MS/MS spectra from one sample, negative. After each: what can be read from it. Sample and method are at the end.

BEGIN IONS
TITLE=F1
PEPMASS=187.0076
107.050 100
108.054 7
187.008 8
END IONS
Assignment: [M-H]- of C7H8O4S, probably p-Cresol sulfate, Cc1ccc(OS(=O)(=O)O)cc1. Confidence 0.72. tR 2.9 min. Energy setting: 15.
Structure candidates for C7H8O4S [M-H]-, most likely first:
  0.72 p-Cresol sulfate, Cc1ccc(OS(=O)(=O)O)cc1
  0.05 o-cresol sulfate, Cc1ccccc1OS(=O)(=O)O
  0.23 none of these
Peaks:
  m/z 107.050 C7H7O- (piece *Oc1ccc(C)cc1)
  m/z 187.008 C7H7O4S- (precursor)

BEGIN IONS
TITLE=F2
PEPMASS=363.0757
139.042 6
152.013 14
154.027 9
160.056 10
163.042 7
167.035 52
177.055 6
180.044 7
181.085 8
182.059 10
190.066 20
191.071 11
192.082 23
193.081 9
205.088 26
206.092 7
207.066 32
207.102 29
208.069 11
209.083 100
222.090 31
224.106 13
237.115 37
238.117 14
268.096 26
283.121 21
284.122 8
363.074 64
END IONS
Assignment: Tentative composition C14H19O9S-. Confidence 0.52. tR 2.9 min. Energy setting: 15.
Peaks:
  m/z 139.042 C4H11O3S-
  m/z 167.035 C8H7O4-
  m/z 177.055 C10H9O3-
  m/z 191.071 C11H11O3-
  m/z 205.088 C12H13O3-
  m/z 207.066 C11H11O4-
  m/z 207.102 C12H15O3-
  m/z 209.083 C11H13O4-
  m/z 237.115 C13H17O4-
  m/z 283.121 C14H19O6-
  m/z 363.074 C14H19O9S- (precursor)

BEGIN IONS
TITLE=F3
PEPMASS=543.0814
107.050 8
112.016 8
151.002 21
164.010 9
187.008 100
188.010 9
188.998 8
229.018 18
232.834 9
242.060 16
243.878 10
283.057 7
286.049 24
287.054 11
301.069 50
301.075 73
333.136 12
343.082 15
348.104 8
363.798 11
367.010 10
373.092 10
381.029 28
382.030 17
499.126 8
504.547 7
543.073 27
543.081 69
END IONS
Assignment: Tentative composition C22H23O14S-. Confidence 0.54. tR 3.0 min. Energy setting: 15.
Peaks:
  m/z 107.050 C7H7O-
  m/z 187.008 C7H7O4S-
  m/z 283.057 C20H11S-
  m/z 301.069 C20H13OS-
  m/z 333.136 C18H21O6-
  m/z 343.082 C18H15O7-
  m/z 367.010 C15H11O9S-
  m/z 373.092 C19H17O8-
  m/z 381.029 C16H13O9S-
  m/z 543.081 C22H23O14S- (precursor)

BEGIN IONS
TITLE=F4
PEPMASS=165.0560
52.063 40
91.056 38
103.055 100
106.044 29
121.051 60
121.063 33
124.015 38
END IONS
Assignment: The ion is C9H9O3-. tR 3.1 min. Energy setting: 15.

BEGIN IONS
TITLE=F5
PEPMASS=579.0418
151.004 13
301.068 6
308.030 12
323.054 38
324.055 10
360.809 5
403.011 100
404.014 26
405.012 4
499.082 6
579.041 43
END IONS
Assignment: Ion C22H20NaO15S-, likely [M+Na-2H]- of C22H22O15S; structure open. This ion alone may not settle the call. Confidence 0.84. tR 3.1 min. Energy setting: 15.
Peaks:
  m/z 403.011 C16H12NaO9S-
  m/z 579.041 C22H20NaO15S- (precursor)

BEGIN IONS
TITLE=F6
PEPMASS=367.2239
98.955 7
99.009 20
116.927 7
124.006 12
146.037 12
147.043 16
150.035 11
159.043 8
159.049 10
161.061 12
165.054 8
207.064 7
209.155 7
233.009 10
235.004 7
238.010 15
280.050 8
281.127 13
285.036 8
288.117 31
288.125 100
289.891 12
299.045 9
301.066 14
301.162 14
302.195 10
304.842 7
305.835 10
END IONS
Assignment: Not annotated. tR 3.1 min. Energy setting: 15.

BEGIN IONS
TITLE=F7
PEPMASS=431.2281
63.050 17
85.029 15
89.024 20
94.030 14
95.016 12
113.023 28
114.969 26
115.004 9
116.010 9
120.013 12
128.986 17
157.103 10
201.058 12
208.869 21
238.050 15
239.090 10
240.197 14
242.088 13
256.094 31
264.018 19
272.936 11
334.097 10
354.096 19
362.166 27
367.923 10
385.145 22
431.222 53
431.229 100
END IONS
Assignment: No confident match or formula. tR 3.2 min. Energy setting: 15.

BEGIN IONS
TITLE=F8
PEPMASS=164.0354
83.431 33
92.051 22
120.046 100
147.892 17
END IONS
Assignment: Ion C8H6NO3-, likely [M-H]- of C8H7NO3; structure open. Confidence 0.86. tR 3.2 min. Energy setting: 15.
Structure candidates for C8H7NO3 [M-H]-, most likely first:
  0.12 Phthalamic acid, NC(=O)c1ccccc1C(=O)O
  0.08 5-Pyridoxolactone, Cc1ncc2c(c1O)COC2=O
  0.07 Cc1cc(C(=O)O)c(C=O)cn1 (in silico)
  0.73 none of these
Peaks:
  m/z 92.051 C6H6N-
  m/z 120.046 C7H6NO-

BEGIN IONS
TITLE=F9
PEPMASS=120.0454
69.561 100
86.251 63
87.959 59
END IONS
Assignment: Tentative composition C7H6NO-. May be an in-source fragment. Some main peaks are unassigned, so the spectrum may be mixed. tR 3.2 min. Energy setting: 15.

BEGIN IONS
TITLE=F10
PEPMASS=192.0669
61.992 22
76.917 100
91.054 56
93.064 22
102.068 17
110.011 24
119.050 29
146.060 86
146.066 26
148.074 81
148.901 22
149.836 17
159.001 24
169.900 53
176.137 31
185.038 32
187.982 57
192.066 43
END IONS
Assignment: The ion is C10H10NO3-. Some main peaks are unassigned, so the spectrum may be mixed. tR 3.3 min. Energy setting: 15.

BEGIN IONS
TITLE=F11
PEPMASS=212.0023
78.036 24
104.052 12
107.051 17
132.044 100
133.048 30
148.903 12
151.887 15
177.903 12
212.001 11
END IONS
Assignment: Tentative composition C8H6NO4S-. A better scan would help confirm this. Some main peaks are unassigned, so the spectrum may be mixed. tR 3.3 min. Energy setting: 15.

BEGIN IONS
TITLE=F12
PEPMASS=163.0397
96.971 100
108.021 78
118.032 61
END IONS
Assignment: Tentative composition C9H7O3-. Some main peaks are unassigned, so the spectrum may be mixed. tR 3.4 min. Energy setting: 15.

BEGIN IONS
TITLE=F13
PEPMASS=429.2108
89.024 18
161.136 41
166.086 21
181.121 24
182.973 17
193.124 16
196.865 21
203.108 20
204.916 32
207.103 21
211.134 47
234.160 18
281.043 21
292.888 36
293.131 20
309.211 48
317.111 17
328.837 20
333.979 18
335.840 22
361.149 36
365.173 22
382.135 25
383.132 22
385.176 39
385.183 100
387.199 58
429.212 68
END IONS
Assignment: Precursor loses C2H2O to 387.199, C5H8 to 361.149. tR 3.5 min. Energy setting: 15.

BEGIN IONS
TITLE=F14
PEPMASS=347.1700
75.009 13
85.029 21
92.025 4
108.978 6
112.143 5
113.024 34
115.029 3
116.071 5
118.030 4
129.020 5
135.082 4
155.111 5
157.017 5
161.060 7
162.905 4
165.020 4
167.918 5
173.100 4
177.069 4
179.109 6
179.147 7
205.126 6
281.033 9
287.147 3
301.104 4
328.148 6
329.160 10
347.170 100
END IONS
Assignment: Tentative composition C16H27O8-. Confidence 0.59. tR 3.6 min. Energy setting: 15.
Peaks:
  m/z 75.009 C2H3O3-
  m/z 85.029 C4H5O2-
  m/z 108.978 CHO6-
  m/z 113.024 C5H5O3-
  m/z 129.020 C5H5O4-
  m/z 135.082 C9H11O-
  m/z 161.060 C10H9O2-
  m/z 165.020 C8H5O4-
  m/z 179.109 C11H15O2-
  m/z 329.160 C16H25O7-
  m/z 347.170 C16H27O8- (precursor)

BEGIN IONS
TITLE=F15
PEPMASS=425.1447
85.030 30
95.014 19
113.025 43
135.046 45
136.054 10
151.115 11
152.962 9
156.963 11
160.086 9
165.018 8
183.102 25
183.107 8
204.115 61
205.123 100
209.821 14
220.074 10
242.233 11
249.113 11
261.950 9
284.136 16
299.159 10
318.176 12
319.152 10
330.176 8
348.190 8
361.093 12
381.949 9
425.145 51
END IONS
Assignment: Tentative composition C20H25O10-. Confidence 0.68. tR 4.0 min. Energy setting: 15.
Peaks:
  m/z 85.030 C4H5O2-
  m/z 95.014 C5H3O2-
  m/z 113.025 C5H5O3-
  m/z 135.046 C8H7O2-
  m/z 156.963 CHO9-
  m/z 165.018 C8H5O4-
  m/z 183.102 C10H15O3-
  m/z 205.123 C13H17O2-
  m/z 249.113 C14H17O4-
  m/z 361.093 C18H17O8-
  m/z 425.145 C20H25O10- (precursor)

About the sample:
Instrument: Waters SYNAPT G2-S
